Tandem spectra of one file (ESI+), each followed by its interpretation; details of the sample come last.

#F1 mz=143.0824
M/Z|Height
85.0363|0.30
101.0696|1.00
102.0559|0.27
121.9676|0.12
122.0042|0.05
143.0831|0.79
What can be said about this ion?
Fragments with one fitting formula: 102.0559 C4H8NO2+. No confident formula. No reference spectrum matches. Retention 523 s.

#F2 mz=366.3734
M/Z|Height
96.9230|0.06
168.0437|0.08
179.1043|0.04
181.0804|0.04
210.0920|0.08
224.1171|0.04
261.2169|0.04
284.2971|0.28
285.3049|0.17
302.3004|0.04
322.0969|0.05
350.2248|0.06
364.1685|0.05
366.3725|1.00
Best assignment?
Tentative composition C24H48NO+. Retention 519 s.

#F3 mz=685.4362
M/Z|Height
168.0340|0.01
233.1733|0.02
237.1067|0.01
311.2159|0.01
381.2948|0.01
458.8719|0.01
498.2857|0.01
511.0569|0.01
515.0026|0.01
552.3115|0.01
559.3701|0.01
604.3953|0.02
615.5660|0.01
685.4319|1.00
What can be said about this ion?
The ion is C42H63NaO4P+. Another ion of the same compound would help confirm this. Retention 591 s.

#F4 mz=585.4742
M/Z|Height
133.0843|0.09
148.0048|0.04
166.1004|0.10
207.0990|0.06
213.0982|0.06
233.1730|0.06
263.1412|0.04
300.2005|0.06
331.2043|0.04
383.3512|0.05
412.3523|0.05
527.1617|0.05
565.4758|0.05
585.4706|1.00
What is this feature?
Tentative composition C32H66NaO7+. Another ion of the same compound would help confirm this. Retention 523 s.

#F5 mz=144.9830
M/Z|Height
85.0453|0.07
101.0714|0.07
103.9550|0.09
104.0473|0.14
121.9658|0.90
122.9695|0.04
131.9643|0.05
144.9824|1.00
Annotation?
Tentative composition C5H2N2NaS+. A better scan would help confirm this. Much of the strong signal is not assigned to this ion. Retention 566 s.

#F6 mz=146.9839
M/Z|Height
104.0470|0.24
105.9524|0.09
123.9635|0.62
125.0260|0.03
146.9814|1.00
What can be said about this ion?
Likely inorganic or metal-containing ion. A better scan would help confirm this. (p = 0.55). Retention 575 s.

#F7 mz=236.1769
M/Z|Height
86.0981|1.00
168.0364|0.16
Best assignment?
Tentative composition C11H27NO2P+. A better scan would help confirm this. Retention 543 s.

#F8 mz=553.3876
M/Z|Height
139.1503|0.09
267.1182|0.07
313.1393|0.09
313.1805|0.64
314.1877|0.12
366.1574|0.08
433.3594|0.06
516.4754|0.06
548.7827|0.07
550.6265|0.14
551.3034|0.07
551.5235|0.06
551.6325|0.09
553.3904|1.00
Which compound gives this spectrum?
Tentatively CCCCCCCCCCCCOC(=O)CCSCCC(=O)OCCCCCCC(O)CCCCC or a related isomer (C30H58O5S, [M+Na]+). Another ion of the same compound would help confirm this. (p = 0.69). Retention 535 s.

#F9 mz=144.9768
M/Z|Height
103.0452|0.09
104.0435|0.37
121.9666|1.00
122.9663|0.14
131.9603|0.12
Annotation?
Likely inorganic or metal-containing ion. A better scan would help confirm this. (p = 0.58). Retention 514 s.

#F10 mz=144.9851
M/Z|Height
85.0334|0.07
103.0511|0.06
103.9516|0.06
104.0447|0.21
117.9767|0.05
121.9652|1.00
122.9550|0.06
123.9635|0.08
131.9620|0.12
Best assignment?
Likely inorganic or metal-containing ion. A better scan would help confirm this. (p = 0.58). Retention 563 s.

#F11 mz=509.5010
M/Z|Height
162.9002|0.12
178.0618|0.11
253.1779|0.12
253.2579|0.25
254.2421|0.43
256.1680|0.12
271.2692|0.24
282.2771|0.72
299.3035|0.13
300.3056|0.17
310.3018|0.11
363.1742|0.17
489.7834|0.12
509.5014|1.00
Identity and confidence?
Tentative composition C32H65N2O2+. A better scan would help confirm this. Retention 571 s.

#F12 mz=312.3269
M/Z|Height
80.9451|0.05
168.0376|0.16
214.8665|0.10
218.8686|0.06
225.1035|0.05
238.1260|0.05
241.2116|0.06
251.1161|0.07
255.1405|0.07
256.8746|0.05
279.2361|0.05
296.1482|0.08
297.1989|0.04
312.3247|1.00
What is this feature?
Tentative composition C20H42NO+. A better scan would help confirm this. Retention 502 s.

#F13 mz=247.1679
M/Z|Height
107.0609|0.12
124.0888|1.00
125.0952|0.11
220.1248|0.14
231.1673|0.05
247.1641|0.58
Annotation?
The ion at 124.0888 would be the monomer if this is a proton-bound dimer. Tentative formulas, best first: C16H23O2+ (58% of fragment height). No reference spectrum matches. Retention 513 s.

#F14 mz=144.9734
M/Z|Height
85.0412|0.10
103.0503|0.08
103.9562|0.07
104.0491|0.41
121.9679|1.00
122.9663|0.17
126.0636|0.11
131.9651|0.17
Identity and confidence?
Likely inorganic or metal-containing ion. (p = 0.80). Retention 562 s.

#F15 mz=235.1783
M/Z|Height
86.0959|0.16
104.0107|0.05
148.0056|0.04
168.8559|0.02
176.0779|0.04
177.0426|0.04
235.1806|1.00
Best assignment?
Tentative composition C14H23N2O+. A better scan would help confirm this. Retention 595 s.

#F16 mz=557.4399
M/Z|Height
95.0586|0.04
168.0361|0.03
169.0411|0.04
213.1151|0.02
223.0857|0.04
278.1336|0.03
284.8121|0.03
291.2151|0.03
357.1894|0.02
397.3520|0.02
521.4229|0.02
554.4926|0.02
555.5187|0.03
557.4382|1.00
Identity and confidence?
Tentative composition C30H62NaO7+. Another ion of the same compound would help confirm this. Retention 501 s.

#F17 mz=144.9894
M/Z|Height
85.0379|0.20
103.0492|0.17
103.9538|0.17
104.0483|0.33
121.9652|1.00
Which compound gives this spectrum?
Likely inorganic or metal-containing ion. A better scan would help confirm this. (p = 0.51). Retention 543 s.

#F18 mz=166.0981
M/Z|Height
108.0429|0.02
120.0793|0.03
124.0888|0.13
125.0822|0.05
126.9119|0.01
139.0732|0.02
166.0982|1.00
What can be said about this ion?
C8H12N3O+; most likely C8H11N3O as [M+H]+. No structure assigned. Retention 508 s.

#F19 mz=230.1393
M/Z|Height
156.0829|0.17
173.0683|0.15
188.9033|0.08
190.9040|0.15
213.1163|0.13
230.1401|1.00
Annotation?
Tentative composition C12H16N5+. Another ion of the same compound would help confirm this. Retention 508 s.

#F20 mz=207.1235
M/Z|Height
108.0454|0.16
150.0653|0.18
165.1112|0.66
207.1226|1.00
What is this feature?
The ion is C10H15N4O+. A better scan would help confirm this. Retention 503 s.

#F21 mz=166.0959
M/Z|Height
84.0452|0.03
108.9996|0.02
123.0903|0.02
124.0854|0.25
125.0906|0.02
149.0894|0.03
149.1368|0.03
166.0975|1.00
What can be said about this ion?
Tentative composition C8H12N3O+. A better scan would help confirm this. Retention 557 s.

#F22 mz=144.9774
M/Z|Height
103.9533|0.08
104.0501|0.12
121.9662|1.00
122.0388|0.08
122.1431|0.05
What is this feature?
Likely inorganic or metal-containing ion. (p = 0.80). Retention 555 s.

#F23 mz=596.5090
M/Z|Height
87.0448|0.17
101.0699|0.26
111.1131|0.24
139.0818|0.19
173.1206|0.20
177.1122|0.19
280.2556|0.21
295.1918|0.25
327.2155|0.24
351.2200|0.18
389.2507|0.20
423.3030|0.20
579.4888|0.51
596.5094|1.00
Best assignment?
Tentative composition C32H70NO8+. Retention 499 s.

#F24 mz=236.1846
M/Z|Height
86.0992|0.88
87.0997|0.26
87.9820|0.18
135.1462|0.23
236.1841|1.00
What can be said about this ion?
Tentative composition C14H23N2O+. The selected precursor is its M+1 isotope peak. Retention 515 s.

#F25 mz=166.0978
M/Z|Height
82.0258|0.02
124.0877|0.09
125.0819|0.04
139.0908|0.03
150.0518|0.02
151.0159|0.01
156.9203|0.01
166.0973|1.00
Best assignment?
Tentative composition C8H12N3O+. A better scan would help confirm this. Retention 566 s.

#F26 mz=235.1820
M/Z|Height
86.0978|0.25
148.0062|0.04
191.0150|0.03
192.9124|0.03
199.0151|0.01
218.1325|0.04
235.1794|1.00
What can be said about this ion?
The ion is C14H23N2O+. A better scan would help confirm this. Retention 562 s.

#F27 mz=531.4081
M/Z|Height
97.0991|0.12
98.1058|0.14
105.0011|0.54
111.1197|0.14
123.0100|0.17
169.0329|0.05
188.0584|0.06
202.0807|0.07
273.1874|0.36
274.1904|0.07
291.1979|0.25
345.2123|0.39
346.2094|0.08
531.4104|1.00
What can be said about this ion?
[M+H]+ of C30H58O5S; probably CCCCCCCCCCCCOC(=O)CCSCCC(=O)OCCCCCCC(O)CCCCC or a near isomer. (p = 0.75). Retention 535 s.
Annotated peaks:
- 105.0011 C3H5O2S+
- 123.0100 C3H7O3S+
- 169.0329 C8H9O2S+
- 202.0807 C13H14S+•
- 273.1874 C15H29O2S+
- 291.1979 C15H31O3S+
- 531.4104 C30H59O5S+ (precursor)
Candidates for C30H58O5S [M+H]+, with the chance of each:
- CCCCCCCCCCCCOC(=O)CCSCCC(=O)OCCCCCCC(O)CCCCC 31%
- Didodecyl 3,3'-sulphinylbispropionate, CCCCCCCCCCCCOC(=O)CC[S+]([O-])CCC(=O)OCCCCCCCCCCCC 23%
- not listed 46%

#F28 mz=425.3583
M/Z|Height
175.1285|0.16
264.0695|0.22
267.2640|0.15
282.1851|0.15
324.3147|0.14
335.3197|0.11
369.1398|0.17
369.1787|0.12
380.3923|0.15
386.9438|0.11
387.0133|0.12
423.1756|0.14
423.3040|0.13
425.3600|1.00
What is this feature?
Tentative composition C24H50NaO4+. Another ion of the same compound would help confirm this. Retention 506 s.

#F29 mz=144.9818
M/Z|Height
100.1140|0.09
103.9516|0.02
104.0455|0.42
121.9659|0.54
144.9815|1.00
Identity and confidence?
Tentative composition C2H7ClO3P+. Retention 531 s.

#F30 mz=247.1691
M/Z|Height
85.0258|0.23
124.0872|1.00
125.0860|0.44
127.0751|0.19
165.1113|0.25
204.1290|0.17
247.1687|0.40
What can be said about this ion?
Tentative composition C16H23O2+. (p = 0.54). Retention 544 s.
Annotated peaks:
- 127.0751 C7H11O2+ (C9H12 lost)
- 247.1687 C16H23O2+ (precursor)

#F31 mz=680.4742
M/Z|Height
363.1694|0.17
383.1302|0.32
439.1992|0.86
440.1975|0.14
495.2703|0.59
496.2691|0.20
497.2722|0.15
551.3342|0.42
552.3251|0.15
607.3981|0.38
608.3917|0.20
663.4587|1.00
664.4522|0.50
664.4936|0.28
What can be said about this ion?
Tentative composition C42H67NO4P+. A better scan would help confirm this. Retention 591 s.

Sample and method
Organism or sample type: Homo sapiens
Acquired on: maXis
Preparation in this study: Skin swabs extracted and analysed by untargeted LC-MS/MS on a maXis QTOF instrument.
Clinical group: healthy
Material: skin swab
Project: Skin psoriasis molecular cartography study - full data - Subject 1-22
